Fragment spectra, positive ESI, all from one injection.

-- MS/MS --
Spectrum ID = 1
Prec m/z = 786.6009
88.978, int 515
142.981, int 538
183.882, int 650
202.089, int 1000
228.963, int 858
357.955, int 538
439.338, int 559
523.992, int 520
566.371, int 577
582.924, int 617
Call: Best ion formula, uncertain: C44H85NO8P+. A better scan would help confirm this. Much of the strong signal is not assigned to this ion. RT = 22.9 min CE 23.

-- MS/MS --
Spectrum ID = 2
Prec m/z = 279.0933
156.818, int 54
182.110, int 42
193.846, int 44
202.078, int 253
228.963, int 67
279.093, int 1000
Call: Formula candidates: C19H16Cl+, score 0.21. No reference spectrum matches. RT = 23.3 min CE 23.

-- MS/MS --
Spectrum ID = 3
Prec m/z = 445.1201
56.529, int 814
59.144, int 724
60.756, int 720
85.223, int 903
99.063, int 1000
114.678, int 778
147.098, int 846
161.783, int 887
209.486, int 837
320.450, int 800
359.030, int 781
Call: Reads as siloxane background ion. A better scan would help confirm this. RT = 24.1 min CE 23.

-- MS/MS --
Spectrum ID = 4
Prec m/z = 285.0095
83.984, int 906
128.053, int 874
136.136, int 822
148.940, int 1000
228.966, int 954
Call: Reads as inorganic or metal-containing ion. RT = 24.7 min CE 23.

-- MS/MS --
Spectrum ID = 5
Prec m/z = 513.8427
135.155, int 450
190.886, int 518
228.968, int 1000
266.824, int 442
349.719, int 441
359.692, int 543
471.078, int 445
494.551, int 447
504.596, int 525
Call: Reads as inorganic or metal-containing ion. RT = 22.2 min CE 23.

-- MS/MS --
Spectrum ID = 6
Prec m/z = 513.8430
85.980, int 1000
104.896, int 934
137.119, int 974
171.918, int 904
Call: Reads as inorganic or metal-containing ion. RT = 24.4 min CE 23.

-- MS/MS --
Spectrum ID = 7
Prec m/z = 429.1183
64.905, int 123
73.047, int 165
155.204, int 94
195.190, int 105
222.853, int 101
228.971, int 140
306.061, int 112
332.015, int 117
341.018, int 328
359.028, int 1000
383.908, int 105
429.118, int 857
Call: Reads as siloxane background ion. RT = 22.8 min CE 23.

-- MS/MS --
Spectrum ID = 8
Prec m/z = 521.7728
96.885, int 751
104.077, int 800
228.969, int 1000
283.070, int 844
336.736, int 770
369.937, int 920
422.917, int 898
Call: Reads as inorganic or metal-containing ion. RT = 22.7 min CE 23.

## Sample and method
Species: Homo sapiens
Acquired on: Thermo Orbitrap Exploris 240
Sample metadata: time: 72 hours post infection; material: cultured fibroblast cells; strain: HFF-hTERT fibroblasts; treatment: mock infection; chromatography: Reversed phase; Phenomenex Kinetex C18 (100 x 2.1mm,2.6um)
Project: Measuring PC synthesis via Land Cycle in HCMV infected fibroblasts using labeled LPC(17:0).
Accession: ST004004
